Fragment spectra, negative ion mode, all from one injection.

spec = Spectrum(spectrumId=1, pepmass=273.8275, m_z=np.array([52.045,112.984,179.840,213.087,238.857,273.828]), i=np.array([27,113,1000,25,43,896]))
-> Reads as inorganic or metal-containing ion. A better scan would help confirm this. (p = 0.78). Observed at 29.5 min. Energy setting: 21.5.

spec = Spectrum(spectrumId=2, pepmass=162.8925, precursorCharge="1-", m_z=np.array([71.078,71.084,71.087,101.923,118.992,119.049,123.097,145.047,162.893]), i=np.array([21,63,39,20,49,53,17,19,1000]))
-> Reads as inorganic or metal-containing ion. A better scan would help confirm this. (p = 0.78) The spectrum may be mixed. Observed at 29.5 min. Energy setting: 21.5.

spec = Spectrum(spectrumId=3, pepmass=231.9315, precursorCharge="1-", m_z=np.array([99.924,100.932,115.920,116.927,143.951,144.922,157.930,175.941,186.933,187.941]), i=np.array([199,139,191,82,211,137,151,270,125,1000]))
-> Reads as inorganic or metal-containing ion. (p = 0.80). Observed at 29.6 min. Energy setting: 21.5.

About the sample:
Source: Solanum lycopersicum
Acquired on: Thermo Q Exactive Plus Orbitrap
Sample: strain: Moneymaker; method: C30 reversed phase, negative mode; extract: isopropanol/chloroform/methanol lipid extraction; treatment: control (no waterlogging); material: roots; chromatography: Reversed phase; Thermo Accucore C30 (150 x 2.1mm,2.6um)
Data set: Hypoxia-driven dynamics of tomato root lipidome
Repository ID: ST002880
